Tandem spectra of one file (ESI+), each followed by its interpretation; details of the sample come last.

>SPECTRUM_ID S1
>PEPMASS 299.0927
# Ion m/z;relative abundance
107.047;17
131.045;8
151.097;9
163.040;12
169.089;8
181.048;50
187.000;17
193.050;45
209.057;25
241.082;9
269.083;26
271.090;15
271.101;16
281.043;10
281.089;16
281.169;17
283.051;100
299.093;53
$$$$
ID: Tentative composition C17H15O5+. Some main peaks are unassigned, so the spectrum may be mixed. Retention 1046 s.

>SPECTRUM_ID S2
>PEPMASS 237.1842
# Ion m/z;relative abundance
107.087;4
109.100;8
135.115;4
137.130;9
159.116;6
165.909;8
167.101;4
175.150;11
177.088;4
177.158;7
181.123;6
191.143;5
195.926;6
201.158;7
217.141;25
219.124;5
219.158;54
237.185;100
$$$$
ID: Tentative composition C15H25O2+. Retention 1045 s.

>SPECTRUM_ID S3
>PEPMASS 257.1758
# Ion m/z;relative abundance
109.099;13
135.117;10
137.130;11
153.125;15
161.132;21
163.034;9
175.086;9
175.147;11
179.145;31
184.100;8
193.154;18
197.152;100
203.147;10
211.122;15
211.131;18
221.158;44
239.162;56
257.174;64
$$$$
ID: Tentative composition C14H25O4+. Retention 1045 s.
Candidates for C14H24O4 [M+H]+, with the chance of each: CCC1CCC23OOC(C)(CCC2C1)OC3OC: 10% | CC=C1CC(CC)(CCCC)OOC1CC(=O)O: 4% | something else: 86%
Assigned peaks: m/z 135.117 C10H15+ | m/z 161.132 C12H17+ (C2H8O4 lost) | m/z 175.147 C13H19+ (CH6O4 lost) | m/z 197.152 C12H21O2+ (C2H4O2 lost) | m/z 211.131 C12H19O3+ (C2H6O lost) | m/z 239.162 C14H23O3+ (H2O lost) | m/z 257.174 precursor

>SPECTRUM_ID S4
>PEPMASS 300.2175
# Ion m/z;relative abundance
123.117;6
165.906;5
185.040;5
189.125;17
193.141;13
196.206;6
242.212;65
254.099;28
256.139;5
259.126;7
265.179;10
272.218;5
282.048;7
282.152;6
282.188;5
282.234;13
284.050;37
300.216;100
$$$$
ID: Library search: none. No formula scored well. Losses from the precursor: H2O + NH3 to 265.179. By mass alone: 123.117 C9H15+. Retention 1051 s.

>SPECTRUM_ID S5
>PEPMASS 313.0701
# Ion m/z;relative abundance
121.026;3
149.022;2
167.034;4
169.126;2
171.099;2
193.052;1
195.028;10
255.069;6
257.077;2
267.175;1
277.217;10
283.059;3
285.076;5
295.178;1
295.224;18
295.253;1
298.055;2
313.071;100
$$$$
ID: Tentative composition C17H13O6+. Retention 1047 s.

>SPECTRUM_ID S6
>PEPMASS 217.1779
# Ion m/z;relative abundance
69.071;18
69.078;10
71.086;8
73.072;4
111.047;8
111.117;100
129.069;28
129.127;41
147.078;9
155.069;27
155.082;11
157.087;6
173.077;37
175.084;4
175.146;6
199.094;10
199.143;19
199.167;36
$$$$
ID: C12H25O3+; most likely C12H24O3 as [M+H]+. No structure assigned. Retention 1046 s.

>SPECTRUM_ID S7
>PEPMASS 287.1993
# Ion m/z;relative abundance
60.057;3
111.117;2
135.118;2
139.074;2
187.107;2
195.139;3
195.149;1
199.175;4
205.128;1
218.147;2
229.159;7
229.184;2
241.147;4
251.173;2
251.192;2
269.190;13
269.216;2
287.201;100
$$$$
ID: Tentative composition C19H27O2+. Retention 1045 s.
Candidates for C19H26O2 [M+H]+, with the chance of each: androst-5-ene-3,17-dione, CC12CCC3C(CC=C4CC(=O)CCC43C)C1CCC2=O: 7% | Methyldienolone, CC1(O)CCC2C3CCC4=CC(=O)CCC4=C3CCC21C: 4% | something else: 89%
Assigned peaks: m/z 111.117 C8H15+ | m/z 135.118 C10H15+ | m/z 195.139 C12H19O2+ (C7H8 lost) | m/z 229.159 C16H21O+ (C3H6O lost) | m/z 269.190 C19H25O+ (H2O lost) | m/z 287.201 precursor

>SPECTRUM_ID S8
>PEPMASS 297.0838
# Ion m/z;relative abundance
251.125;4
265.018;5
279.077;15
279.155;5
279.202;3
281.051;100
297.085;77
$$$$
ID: Reads as siloxane background ion. This scan alone may not settle the call. Retention 1046 s.

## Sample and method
Organism or sample type: Aspergillus sydowii
Instrument: TripleTOF 5600
Sample: strain: EXF-12860; time: 4 days; treatment: 1 M NaCl (optimal); material: culture supernatant; method: TripleTOF 5600+ positive, Phenyl-Hexyl nanoLC
Data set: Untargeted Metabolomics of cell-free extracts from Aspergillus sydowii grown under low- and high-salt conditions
Keywords: untargeted metabolomics, exometabolome, aspergillus
